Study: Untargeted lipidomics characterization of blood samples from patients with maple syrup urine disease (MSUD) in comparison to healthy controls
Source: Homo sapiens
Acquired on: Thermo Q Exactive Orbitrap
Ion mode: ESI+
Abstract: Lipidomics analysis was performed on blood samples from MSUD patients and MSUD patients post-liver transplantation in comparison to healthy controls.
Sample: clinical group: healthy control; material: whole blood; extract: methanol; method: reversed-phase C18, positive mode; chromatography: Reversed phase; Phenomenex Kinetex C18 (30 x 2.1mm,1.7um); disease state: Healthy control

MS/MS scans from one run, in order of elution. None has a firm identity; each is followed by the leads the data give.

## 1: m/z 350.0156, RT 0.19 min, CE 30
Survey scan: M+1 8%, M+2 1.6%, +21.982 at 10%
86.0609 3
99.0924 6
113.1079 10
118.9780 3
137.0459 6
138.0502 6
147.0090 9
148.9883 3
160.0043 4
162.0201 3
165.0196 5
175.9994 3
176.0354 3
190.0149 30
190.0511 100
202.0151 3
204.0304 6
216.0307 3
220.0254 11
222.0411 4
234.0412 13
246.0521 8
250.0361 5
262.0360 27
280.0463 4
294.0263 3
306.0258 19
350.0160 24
Low-mass fragments fit 113.1079 C6H13N2+, 99.0924 C5H11N2+. Formula: undetermined. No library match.

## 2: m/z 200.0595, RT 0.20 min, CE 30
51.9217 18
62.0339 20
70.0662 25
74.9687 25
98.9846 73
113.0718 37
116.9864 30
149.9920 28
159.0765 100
Reads as calcium adduct ion (CaC7H14NO3+). This scan alone may not settle the call. Confidence 0.77. The spectrum may be mixed.

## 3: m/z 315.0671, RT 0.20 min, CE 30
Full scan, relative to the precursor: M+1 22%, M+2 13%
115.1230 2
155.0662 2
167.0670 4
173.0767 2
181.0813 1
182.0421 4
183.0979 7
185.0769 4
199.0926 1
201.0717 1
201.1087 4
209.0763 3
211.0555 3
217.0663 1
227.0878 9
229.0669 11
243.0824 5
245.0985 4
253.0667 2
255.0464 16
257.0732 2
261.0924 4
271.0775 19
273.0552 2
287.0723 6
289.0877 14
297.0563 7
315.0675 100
Losses from the precursor: C2H4O2 to 255.0464, C3H2O3 to 229.0669. Formula: undetermined. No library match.

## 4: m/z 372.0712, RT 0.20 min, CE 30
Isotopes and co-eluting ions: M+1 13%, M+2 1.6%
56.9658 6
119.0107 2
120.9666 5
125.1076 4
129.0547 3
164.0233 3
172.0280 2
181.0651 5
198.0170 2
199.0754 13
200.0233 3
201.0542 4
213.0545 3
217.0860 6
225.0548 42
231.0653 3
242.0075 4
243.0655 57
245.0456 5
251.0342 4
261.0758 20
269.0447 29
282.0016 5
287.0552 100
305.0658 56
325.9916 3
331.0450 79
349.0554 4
Reads as calcium adduct ion (CaC12H18N3O8+). Confidence 0.75.

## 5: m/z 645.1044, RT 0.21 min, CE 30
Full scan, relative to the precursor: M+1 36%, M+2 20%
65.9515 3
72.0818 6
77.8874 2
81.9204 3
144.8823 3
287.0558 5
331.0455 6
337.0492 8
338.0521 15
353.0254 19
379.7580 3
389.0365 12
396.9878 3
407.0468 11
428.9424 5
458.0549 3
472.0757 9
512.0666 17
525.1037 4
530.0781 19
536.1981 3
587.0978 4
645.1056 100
Likely inorganic or metal-containing ion. This scan alone may not settle the call. Confidence 0.78.

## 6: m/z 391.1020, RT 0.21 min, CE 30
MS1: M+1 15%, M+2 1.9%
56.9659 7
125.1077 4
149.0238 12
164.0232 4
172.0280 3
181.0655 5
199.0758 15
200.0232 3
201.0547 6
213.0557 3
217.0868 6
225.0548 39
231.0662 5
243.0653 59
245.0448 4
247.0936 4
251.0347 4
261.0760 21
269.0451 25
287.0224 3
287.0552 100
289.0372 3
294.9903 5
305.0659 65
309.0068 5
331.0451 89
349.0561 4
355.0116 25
Formula candidates: C19H19O9+, score 0.89. Top candidate: [M+H]+ of C19H18O9. Under C19H19O9+: fragments: 349.0561 C16H13O9+, 331.0451 C16H11O8+, 305.0659 C15H13O7+, 287.0552 C15H11O6+, 269.0451 C15H9O5+, 261.0760 C14H13O5+, 243.0653 C14H11O4+, 231.0662 C13H11O4+, 225.0548 C14H9O3+, 217.0868 C13H13O3+, 201.0547 C12H9O3+, 199.0758 C13H11O2+, 181.0655 C13H9O+, 149.0238 C8H5O3+. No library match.

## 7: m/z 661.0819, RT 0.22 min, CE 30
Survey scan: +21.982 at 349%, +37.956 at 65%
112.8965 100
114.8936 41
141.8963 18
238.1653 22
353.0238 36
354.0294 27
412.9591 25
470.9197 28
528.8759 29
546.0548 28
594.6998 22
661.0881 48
Likely inorganic or metal-containing ion. Confidence 0.65.

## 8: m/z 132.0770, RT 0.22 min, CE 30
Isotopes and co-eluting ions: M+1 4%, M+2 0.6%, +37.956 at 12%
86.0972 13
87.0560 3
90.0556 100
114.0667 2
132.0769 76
Likely Creatine, CN(CC(=O)O)C(=N)N (C4H9N3O2, [M+H]+). Confidence 0.89.
Candidates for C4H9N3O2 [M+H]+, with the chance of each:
  Creatine, CN(CC(=O)O)C(=N)N 0.89
  other 0.11
Annotated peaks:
  132.0769 C4H10N3O2+ precursor
  90.0556 C3H8NO2+ (CH2N2 lost)
